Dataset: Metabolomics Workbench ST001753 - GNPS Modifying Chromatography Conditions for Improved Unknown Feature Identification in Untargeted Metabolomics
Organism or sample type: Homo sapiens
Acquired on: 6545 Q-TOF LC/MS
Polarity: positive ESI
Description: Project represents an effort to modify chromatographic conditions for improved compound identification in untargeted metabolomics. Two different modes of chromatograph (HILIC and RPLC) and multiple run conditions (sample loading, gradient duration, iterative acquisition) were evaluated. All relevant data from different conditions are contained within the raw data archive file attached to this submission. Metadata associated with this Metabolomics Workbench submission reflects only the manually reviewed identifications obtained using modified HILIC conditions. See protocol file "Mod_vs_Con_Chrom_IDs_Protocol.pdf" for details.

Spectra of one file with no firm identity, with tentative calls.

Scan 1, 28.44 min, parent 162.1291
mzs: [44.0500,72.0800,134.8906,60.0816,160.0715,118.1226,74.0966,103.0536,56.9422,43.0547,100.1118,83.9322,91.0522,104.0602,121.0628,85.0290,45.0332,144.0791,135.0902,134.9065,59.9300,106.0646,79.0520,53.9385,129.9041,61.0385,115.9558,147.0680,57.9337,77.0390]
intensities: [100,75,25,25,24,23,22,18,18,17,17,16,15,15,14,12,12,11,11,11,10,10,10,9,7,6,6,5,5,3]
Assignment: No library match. No formula scored well. Low-mass fragments fit 106.0646 C7H8N+, 100.1118 C6H14N+, 72.0800 C4H10N+, 44.0500 C2H6N+, 43.0547 C3H7+.

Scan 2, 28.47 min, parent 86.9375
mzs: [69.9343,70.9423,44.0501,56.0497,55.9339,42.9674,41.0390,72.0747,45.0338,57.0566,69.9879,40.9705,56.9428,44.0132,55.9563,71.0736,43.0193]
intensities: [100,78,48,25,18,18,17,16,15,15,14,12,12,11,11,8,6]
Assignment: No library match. No formula scored well.

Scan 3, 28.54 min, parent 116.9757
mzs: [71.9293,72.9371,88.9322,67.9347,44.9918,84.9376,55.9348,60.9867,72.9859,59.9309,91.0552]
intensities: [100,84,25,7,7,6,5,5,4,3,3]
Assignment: Reads as inorganic or metal-containing ion. (p = 0.80)

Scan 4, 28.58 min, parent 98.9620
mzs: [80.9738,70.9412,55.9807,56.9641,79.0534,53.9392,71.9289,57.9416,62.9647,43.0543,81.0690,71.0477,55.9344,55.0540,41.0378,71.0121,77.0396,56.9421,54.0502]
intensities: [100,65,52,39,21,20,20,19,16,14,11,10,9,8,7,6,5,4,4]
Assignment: Reads as inorganic or metal-containing ion. (p = 0.80)

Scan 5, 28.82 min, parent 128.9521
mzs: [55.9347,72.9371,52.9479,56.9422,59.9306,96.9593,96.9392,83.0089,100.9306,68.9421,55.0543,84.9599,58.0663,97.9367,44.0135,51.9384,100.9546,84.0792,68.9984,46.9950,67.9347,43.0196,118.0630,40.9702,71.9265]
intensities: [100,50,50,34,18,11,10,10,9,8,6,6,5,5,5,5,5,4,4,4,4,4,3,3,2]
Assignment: Reads as inorganic or metal-containing ion. (p = 0.80)

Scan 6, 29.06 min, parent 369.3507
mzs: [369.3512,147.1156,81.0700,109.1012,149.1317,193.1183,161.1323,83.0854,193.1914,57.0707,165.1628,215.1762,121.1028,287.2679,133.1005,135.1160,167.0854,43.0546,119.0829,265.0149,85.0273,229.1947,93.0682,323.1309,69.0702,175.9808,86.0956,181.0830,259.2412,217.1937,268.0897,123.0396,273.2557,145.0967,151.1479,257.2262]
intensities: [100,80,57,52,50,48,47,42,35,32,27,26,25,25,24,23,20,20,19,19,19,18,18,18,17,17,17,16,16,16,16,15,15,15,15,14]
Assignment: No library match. No formula scored well. Low-mass fragments fit 165.1628 C12H21+, 161.1323 C12H17+, 151.1479 C11H19+, 149.1317 C11H17+, 145.0967 C6H13N2O2+, 135.1160 C10H15+, 133.1005 C10H13+, 109.1012 C8H13+, 86.0956 C5H12N+, 83.0854 C6H11+, 81.0700 C6H9+, 69.0702 C5H9+, 43.0546 C3H7+.

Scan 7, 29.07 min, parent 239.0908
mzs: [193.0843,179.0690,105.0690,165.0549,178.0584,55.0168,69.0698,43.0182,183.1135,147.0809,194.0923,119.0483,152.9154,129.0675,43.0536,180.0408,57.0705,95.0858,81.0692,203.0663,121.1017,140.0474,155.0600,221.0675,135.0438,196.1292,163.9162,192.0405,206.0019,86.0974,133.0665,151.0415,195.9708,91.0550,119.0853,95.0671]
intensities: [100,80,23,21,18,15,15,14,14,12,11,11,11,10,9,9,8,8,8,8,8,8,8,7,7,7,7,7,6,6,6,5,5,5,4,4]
ion: [null,"C10H11O3+ (C2H4O2 lost)","C8H9+","C9H9O3+ (C3H6O2 lost)",null,"C3H3O+","C5H9+","C2H3O+",null,"C10H11O+ (C2H4O4 lost)",null,"C8H7O+",null,null,"C3H7+",null,"C4H9+","C7H11+","C6H9+",null,"C9H13+",null,null,null,"C8H7O2+",null,null,null,null,null,null,null,null,"C7H7+","C9H11+",null]
Assignment: Ion formula C12H15O5+; adduct and structure open. (p = 0.92)

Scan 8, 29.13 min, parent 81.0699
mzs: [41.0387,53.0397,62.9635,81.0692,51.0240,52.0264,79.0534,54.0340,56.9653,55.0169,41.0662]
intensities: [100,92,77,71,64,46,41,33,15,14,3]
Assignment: Ion formula C6H9+; adduct and structure open. Possibly formed in the source.

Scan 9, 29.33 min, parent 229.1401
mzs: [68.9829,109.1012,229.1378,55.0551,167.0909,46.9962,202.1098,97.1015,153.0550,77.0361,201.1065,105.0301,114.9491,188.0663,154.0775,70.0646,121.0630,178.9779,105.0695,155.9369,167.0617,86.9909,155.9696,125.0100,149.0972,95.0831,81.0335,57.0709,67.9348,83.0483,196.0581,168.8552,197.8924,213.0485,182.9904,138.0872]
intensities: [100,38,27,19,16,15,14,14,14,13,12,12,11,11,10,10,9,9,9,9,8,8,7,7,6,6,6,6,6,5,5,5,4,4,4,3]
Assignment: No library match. No formula scored well. Low-mass fragments fit 70.0646 C4H8N+.

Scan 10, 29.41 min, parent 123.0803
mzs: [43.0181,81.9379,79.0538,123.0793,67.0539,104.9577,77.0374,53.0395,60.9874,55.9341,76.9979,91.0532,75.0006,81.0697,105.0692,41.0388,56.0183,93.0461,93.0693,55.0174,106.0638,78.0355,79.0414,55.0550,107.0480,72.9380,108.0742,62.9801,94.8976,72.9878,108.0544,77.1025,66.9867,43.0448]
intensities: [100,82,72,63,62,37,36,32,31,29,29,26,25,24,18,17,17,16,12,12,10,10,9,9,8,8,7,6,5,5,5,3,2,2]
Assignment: Ion formula probably C8H11O+. The call may need more than this one scan.

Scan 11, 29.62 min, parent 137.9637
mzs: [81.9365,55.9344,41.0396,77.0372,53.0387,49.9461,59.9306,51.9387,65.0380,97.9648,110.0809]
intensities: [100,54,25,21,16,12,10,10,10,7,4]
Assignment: Reads as inorganic or metal-containing ion. (p = 0.80)

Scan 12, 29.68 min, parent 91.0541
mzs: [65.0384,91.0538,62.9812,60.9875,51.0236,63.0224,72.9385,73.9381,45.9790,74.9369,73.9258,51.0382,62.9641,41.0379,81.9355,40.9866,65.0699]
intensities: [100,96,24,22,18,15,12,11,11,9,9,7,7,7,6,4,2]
ion: ["C5H5+ (C2H2 lost)","C7H7+ precursor",null,null,"C4H3+ (C3H4 lost)","C5H3+ (C2H4 lost)",null,null,null,null,null,null,null,"C3H5+ (C4H2 lost)",null,null,null]
Assignment: Ion formula probably C7H7+. The call may need more than this one scan. (p = 0.83)

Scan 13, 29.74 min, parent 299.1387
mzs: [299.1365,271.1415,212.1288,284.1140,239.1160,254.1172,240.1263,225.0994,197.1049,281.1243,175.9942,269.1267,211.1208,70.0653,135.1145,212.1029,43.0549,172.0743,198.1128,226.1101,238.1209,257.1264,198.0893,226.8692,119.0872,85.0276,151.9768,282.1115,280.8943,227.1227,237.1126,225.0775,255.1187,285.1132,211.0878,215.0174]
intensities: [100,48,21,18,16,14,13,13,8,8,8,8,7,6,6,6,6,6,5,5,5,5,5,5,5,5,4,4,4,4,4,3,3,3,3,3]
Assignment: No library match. No formula scored well. Precursor loses CH3NO to 254.1172. Low-mass fragments fit 85.0276 C4H5O2+, 70.0653 C4H8N+.

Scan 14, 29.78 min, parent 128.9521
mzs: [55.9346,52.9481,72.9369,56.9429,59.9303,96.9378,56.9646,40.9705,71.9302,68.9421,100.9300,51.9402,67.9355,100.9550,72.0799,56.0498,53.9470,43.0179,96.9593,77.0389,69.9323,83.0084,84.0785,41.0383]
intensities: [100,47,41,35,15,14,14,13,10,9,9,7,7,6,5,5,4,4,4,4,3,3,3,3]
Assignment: Reads as inorganic or metal-containing ion. (p = 0.80)

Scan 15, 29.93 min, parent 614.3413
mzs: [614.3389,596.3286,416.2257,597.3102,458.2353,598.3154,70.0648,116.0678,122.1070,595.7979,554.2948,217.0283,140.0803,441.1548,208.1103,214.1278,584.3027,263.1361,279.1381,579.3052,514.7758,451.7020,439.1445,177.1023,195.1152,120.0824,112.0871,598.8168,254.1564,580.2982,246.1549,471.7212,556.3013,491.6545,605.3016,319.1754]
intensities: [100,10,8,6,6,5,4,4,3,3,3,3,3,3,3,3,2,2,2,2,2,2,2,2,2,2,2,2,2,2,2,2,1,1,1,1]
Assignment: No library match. No formula scored well. Precursor loses H2O + NH3 to 579.3052. Low-mass fragments fit 70.0648 C4H8N+.
